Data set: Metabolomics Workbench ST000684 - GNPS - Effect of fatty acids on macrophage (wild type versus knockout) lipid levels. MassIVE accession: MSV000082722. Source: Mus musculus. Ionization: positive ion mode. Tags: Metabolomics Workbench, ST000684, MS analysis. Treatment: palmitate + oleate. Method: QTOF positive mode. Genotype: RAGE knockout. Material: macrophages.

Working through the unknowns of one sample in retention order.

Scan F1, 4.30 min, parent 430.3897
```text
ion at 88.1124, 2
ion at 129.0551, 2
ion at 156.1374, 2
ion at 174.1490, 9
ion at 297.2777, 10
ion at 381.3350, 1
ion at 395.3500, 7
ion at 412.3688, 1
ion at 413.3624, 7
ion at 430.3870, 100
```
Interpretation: Composition C25H52NO4+; not identified further. Class: Fatty Acyls. A better scan would help confirm this.
Annotated peaks: 88.1124 C5H14N+; 129.0551 C6H9O3+; 156.1374 C9H18NO+; 174.1490 C9H20NO2+; 297.2777 C19H37O2+; 381.3350 C24H45O3+; 395.3500 C25H47O3+; 413.3624 C25H49O4+; 430.3870 C25H52NO4+ (precursor)

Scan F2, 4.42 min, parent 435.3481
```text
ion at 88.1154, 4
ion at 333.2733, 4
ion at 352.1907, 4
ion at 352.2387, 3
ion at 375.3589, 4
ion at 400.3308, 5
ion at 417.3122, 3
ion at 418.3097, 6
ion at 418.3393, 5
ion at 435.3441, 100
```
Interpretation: Best ion formula, uncertain: C27H47O4+.

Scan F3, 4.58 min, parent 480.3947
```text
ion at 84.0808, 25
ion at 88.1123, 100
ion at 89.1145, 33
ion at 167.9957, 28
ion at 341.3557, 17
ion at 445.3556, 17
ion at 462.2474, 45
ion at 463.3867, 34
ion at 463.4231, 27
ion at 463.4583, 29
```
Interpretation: Mass differences fit H2O + NH3 to 445.3556. By mass alone: 88.1123 C5H14N+, 84.0808 C5H10N+. Possible markers: 84.0808 (lysine or pipecolate immonium). Formula: undetermined. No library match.

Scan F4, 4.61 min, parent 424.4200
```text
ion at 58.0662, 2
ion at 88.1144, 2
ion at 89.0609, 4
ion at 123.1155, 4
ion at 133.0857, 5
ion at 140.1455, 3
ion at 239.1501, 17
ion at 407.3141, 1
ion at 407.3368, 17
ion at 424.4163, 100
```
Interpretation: By mass alone: 58.0662 C3H8N+. Formula: undetermined. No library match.

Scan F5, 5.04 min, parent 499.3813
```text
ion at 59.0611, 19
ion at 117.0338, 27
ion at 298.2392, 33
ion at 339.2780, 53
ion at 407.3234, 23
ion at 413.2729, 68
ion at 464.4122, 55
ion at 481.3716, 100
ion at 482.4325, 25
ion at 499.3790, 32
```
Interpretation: Mass differences fit H2O to 481.3716. By mass alone: 59.0611 C2H7N2+. Formula: undetermined. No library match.

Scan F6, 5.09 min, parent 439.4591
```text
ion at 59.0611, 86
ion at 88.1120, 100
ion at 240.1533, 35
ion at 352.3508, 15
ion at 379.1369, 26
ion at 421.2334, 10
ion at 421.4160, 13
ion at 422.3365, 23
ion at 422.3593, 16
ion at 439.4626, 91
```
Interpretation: By mass alone: 88.1120 C5H14N+, 59.0611 C2H7N2+. Formula: undetermined. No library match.

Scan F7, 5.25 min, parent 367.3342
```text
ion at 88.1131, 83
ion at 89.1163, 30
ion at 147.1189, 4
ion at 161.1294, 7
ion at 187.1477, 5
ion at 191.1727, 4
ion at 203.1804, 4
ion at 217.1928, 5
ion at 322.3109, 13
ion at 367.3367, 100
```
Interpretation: Mass differences fit CH3NO to 322.3109. By mass alone: 88.1131 C5H14N+. Formula: undetermined. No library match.

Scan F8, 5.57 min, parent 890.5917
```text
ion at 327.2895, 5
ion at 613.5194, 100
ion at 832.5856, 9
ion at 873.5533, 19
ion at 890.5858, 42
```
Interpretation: Likely formula C50H81O10P ([M+NH4]+, ion C50H85NO10P+). A better scan would help confirm this.
Annotated peaks: 327.2895 C20H39O3+; 613.5194 C40H69O4+; 832.5856 C48H83NO8P+; 890.5858 C50H85NO10P+ (precursor)

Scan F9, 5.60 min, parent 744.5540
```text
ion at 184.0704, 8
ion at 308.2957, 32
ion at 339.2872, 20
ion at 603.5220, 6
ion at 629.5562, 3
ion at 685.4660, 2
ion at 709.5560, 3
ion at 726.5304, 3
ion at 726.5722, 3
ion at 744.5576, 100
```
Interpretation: Tentatively CCCCCCC=CCCCCCCCCCC(=O)OCC(O)COP(=O)(O)OCCNC(=O)CCCCCCCC=CCCCCCCCC or a related isomer (C41H78NO8P, [M+H]+).
Annotated peaks: 308.2957 C20H38NO+; 339.2872 C21H39O3+; 744.5576 C41H79NO8P+ (precursor)
Possible structures for C41H78NO8P [M+H]+ (probability): CCCCCCCCC=CCCCCCCCC(=O)NCCOP(=O)(O)OCC(O)COC(=O)CCCCC=CCCCCCCCCCCC, p=0.08; LNAPE 18:1/N-18:1, CCCCCCCCC=CCCCCCCCC(=O)NCCOP(=O)(O)OCC(O)COC(=O)CCCCCCCC=CCCCCCCCC, p=0.08; CCCCCCC=CCCCCCCCCCC(=O)NCCOP(=O)(O)OCC(O)COC(=O)CCCCC=CCCCCCCCCCCC, p=0.07; CCCCCCC=CCCCCCCCCCC(=O)NCCOP(=O)(O)OCC(O)COC(=O)CCCCCCCCCC=CCCCCCC, p=0.07; CCCCCCC=CCCCCCCCCCC(=O)OCC(O)COP(=O)(O)OCCNC(=O)CCCCCCCC=CCCCCCCCC, p=0.06; none of these, p=0.64

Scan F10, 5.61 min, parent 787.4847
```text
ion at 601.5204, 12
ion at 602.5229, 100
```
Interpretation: Best ion formula, uncertain: C40H77KO10P+.
Annotated peaks: 602.5229 C39H70O4+•

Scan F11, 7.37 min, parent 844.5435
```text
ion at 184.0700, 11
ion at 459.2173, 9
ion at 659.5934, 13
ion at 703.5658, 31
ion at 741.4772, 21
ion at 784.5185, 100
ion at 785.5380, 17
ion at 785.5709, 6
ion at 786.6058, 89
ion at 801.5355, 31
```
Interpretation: Mass differences fit HNCO to 801.5355, C2H4O2 to 784.5185. Formula: undetermined. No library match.

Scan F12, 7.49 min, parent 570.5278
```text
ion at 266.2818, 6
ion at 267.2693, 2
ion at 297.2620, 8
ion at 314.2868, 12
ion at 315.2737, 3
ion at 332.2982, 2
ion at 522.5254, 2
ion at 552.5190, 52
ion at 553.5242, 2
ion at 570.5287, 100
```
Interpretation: Mass differences fit H2O to 552.5190. Formula candidates: C35H72NO2S+ (score 0.20, explains 74%). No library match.

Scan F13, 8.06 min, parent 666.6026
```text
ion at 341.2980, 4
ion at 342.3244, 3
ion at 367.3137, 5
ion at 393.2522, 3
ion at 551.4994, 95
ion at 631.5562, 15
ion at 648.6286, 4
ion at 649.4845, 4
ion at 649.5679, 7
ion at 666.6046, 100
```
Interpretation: Best ion formula, uncertain: C41H80NO5+.
Annotated peaks: 551.4994 C35H67O4+; 666.6046 C41H80NO5+ (precursor)

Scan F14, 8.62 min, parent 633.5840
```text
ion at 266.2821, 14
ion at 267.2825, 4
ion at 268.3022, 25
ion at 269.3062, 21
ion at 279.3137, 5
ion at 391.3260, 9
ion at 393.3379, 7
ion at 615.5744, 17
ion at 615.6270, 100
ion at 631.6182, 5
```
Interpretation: Best ion formula, uncertain: C41H77O4+.

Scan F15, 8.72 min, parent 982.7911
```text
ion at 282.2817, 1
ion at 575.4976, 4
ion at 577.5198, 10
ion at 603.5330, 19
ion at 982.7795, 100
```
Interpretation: Best ion formula, uncertain: C57H109NO9P+.
Annotated peaks: 577.5198 C37H69O4+; 603.5330 C39H71O4+; 982.7795 C57H109NO9P+ (precursor)

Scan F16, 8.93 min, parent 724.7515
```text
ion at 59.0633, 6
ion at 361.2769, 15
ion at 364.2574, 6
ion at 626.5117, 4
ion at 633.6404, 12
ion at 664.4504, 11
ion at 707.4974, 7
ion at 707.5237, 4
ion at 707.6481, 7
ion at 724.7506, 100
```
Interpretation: Formula: undetermined. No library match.

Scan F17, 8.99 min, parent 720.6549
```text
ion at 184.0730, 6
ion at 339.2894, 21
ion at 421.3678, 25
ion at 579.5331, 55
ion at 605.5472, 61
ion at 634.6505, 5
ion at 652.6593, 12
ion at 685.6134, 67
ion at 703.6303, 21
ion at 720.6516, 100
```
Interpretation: Best ion formula, uncertain: C45H86NO5+.
Annotated peaks: 339.2894 C21H39O3+; 421.3678 C27H49O3+; 579.5331 C37H71O4+; 605.5472 C39H73O4+; 634.6505 C42H84NO2+; 685.6134 C45H81O4+; 720.6516 C45H86NO5+ (precursor)

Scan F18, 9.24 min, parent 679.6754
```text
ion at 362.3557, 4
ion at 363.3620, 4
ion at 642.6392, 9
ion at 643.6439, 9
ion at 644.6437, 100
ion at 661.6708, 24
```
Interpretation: Reads as inorganic or metal-containing ion. A better scan would help confirm this.

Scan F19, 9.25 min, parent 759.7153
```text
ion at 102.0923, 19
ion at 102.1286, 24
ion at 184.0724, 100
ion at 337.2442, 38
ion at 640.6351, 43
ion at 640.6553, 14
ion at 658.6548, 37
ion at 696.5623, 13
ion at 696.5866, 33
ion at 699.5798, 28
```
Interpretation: By mass alone: 102.1286 C6H16N+, 102.0923 C5H12NO+. Formula: undetermined. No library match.

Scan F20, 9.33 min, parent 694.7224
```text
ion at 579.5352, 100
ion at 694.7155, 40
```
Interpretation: Reads as inorganic or metal-containing ion.

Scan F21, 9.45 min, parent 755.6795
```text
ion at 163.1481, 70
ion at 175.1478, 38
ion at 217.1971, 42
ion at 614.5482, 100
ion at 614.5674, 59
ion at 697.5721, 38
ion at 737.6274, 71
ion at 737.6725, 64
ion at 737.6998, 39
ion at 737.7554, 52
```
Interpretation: By mass alone: 163.1481 C12H19+. Formula: undetermined. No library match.

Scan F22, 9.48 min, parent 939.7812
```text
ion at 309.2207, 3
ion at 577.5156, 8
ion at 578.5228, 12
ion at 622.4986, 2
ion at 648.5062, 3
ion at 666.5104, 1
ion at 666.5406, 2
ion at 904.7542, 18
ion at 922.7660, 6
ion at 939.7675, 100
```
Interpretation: Best ion formula, uncertain: C59H104NO7+.

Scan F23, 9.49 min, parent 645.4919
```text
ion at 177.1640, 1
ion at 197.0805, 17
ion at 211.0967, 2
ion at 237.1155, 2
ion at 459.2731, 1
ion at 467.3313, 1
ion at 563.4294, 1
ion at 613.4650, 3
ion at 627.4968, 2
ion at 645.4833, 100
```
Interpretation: Mass differences fit CH4O to 613.4650. Formula: undetermined. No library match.

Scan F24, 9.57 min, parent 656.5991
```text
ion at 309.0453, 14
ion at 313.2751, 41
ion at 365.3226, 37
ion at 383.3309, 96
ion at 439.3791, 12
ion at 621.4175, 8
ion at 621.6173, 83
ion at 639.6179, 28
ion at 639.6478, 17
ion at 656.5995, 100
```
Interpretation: Likely formula C43H74O3 ([M+NH4]+, ion C43H78NO3+).

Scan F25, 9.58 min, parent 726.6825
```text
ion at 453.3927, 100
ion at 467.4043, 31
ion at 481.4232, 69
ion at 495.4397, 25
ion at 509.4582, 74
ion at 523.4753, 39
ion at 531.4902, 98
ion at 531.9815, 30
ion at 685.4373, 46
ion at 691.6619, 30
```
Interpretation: Best ion formula, uncertain: C45H90NO5+.

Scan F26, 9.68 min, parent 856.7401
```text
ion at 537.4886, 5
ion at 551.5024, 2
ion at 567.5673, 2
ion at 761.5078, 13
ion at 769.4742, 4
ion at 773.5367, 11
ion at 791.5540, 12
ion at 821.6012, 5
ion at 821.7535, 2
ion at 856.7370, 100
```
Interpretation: Best ion formula, uncertain: C54H98NO6+.

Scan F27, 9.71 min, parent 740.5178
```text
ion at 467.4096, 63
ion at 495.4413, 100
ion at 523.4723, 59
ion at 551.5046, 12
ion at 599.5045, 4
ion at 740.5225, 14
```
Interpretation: Best ion formula, uncertain: C39H76NNaO8P+. Another ion of the same compound would help confirm this.

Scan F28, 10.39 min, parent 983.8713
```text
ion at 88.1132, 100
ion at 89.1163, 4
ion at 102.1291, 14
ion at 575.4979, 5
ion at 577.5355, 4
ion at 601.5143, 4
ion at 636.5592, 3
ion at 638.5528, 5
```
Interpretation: Best ion formula, uncertain: C62H115N2O6+. Another ion of the same compound would help confirm this.

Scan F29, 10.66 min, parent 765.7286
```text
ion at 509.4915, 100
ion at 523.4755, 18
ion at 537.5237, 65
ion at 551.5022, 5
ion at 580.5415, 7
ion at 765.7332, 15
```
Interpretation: Best ion formula, uncertain: C49H97O5+.
Annotated peaks: 509.4915 C33H65O3+; 523.4755 C33H63O4+; 537.5237 C35H69O3+; 551.5022 C35H67O4+; 765.7332 C49H97O5+ (precursor)

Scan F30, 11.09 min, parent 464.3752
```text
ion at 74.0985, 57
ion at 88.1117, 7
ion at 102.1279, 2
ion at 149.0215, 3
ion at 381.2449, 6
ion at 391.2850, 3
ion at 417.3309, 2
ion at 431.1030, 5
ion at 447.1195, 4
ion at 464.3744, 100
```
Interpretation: Best ion formula, uncertain: C28H50NO4+. A better scan would help confirm this.

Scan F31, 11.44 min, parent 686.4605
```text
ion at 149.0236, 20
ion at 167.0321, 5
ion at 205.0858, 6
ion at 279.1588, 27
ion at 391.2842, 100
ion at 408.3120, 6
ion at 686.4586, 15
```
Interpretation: Best ion formula, uncertain: C40H64NO8+. Another ion of the same compound would help confirm this.
Annotated peaks: 149.0236 C8H5O3+; 205.0858 C12H13O3+; 279.1588 C16H23O4+; 391.2842 C24H39O4+; 408.3120 C24H42NO4+; 686.4586 C40H64NO8+ (precursor)

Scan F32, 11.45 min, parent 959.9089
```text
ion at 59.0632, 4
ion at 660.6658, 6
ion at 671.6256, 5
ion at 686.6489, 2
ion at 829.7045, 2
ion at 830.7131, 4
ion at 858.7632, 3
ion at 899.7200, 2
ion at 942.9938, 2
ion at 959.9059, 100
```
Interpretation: Composition C61H119N2O5+; not identified further. Another ion of the same compound would help confirm this.
